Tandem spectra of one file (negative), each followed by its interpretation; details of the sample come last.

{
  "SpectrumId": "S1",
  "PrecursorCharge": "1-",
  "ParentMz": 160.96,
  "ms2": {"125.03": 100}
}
Tentative composition C6H3Cl2O-. May be an in-source fragment. tR 55.3 min. Collision energy 35.

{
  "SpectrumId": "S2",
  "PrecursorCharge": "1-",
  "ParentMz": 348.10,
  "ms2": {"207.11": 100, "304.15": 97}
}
Tentative composition C16H18N3O4S-. This scan alone may not settle the call. tR 55.3 min. Collision energy 35.

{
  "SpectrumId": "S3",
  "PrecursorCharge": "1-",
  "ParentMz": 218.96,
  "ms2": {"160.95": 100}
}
Tentative composition C8H5Cl2O3-. tR 55.3 min. Collision energy 35.

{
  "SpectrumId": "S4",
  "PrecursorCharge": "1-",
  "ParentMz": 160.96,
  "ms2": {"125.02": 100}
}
Tentative composition C6H3Cl2O-. May be an in-source fragment. tR 55.3 min. Collision energy 35.

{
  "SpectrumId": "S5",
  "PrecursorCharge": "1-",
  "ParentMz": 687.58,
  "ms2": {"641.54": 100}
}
Reads as inorganic or metal-containing ion. This scan alone may not settle the call. tR 55.3 min. Collision energy 35.

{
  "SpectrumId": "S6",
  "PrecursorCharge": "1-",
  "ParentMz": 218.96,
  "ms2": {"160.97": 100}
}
Tentative composition C8H5Cl2O3-. tR 55.3 min. Collision energy 35.

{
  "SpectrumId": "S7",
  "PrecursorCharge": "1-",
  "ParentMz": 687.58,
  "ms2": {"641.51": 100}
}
Reads as inorganic or metal-containing ion. This scan alone may not settle the call. tR 55.3 min. Collision energy 35.

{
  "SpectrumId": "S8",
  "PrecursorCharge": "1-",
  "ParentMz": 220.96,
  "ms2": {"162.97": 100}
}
Composition C8H5Cl2O3-; not identified further. The selected precursor is its M+2 isotope peak. tR 55.3 min. Collision energy 35.

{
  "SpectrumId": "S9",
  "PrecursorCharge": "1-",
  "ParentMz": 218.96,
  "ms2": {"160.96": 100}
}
Tentatively 2,4-Dichlorophenoxyacetic acid, O=C(O)COc1ccc(Cl)cc1Cl or a related isomer (C8H6Cl2O3, [M-H]-). tR 55.3 min. Collision energy 35.
Ranked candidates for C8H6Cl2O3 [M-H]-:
2,4-Dichlorophenoxyacetic acid, O=C(O)COc1ccc(Cl)cc1Cl 39%
3,4-dichlorophenoxyacetic acid, O=C(O)COc1ccc(Cl)c(Cl)c1 3%
something else 58%

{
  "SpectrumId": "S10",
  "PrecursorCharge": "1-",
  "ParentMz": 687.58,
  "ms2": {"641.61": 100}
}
Reads as inorganic or metal-containing ion. This scan alone may not settle the call. tR 55.4 min. Collision energy 35.

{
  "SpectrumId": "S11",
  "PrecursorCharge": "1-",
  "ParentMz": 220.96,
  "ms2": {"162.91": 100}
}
Tentative composition C8H5Cl2O3-. The selected precursor is its M+2 isotope peak. tR 55.4 min. Collision energy 35.

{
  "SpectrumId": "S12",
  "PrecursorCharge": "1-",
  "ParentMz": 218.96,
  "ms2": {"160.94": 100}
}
Composition C8H5Cl2O3-; not identified further. This scan alone may not settle the call. tR 55.4 min. Collision energy 35.

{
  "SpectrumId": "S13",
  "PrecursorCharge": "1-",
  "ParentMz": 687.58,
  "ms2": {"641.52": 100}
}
Reads as inorganic or metal-containing ion. This scan alone may not settle the call. tR 55.4 min. Collision energy 35.

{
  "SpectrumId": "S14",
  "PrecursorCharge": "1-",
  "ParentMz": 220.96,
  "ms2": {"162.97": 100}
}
Tentatively 2,4-Dichlorophenoxyacetic acid, O=C(O)COc1ccc(Cl)cc1Cl or a related isomer (C8H6Cl2O3, [M-H]-). The selected precursor is its M+2 isotope peak. tR 55.4 min. Collision energy 35.

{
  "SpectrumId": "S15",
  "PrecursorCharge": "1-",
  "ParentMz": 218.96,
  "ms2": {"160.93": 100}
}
Composition C8H5Cl2O3-; not identified further. This scan alone may not settle the call. tR 55.4 min. Collision energy 35.

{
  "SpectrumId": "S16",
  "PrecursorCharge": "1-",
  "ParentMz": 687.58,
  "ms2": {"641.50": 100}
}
Reads as inorganic or metal-containing ion. This scan alone may not settle the call. tR 55.4 min. Collision energy 35.

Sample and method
Listed for the study as a whole: Jatropha curcas, blank sample
Acquired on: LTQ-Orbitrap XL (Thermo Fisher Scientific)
This injection: isolate: KDRI2022_SE15_JC0001; dev stage: stage 1 (female flower-buds); tissue: fruit
Dataset: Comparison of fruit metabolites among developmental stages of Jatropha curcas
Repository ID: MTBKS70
